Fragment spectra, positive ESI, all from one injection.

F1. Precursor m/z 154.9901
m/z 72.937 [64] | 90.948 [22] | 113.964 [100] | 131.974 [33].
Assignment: Likely inorganic or metal-containing ion. Estimated probability 0.80. RT 348 s.

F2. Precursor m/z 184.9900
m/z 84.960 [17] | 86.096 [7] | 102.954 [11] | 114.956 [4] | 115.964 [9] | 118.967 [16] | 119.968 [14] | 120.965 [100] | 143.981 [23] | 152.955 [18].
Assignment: Likely inorganic or metal-containing ion. Estimated probability 0.80. RT 349 s.

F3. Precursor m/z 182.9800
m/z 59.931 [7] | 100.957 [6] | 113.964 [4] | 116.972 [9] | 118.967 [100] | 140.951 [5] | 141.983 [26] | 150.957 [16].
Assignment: Likely inorganic or metal-containing ion. Estimated probability 0.80. RT 350 s.

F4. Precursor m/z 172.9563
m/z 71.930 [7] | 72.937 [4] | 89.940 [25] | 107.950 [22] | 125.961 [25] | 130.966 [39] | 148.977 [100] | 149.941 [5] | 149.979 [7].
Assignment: Likely inorganic or metal-containing ion. Estimated probability 0.80. RT 350 s.

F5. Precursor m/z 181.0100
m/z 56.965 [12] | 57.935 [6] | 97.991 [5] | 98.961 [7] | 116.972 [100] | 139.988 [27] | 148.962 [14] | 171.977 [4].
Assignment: Likely inorganic or metal-containing ion. Estimated probability 0.80. RT 351 s.

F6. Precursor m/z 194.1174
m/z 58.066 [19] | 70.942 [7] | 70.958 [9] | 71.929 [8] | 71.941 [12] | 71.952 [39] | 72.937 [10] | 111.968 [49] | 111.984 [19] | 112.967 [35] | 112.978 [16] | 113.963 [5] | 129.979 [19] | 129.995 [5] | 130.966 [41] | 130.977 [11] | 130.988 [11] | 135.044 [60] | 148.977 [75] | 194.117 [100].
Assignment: The ion is C11H16NO2+. Some main peaks are unassigned, so the spectrum may be mixed. RT 357 s.

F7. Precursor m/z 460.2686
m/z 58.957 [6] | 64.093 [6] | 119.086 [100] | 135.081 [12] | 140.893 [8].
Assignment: Candidate ion formulas, none certain: C26H38NO6+ (score 0.47, explains 64%). RT 361 s.

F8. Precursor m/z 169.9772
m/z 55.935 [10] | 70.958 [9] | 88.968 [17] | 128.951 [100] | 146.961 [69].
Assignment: Likely inorganic or metal-containing ion. Estimated probability 0.80. RT 362 s.

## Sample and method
Species: Mus musculus
MS platform: Q Exactive
Study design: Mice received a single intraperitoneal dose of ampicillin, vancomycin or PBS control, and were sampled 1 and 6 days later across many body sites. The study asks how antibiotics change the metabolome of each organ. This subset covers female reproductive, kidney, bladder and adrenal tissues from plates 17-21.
Material: vagina
Method: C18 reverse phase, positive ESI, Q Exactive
Extract: methanol-water (1:1)
Sex: female
Project: ABX 3D Mouse Plates 17-21
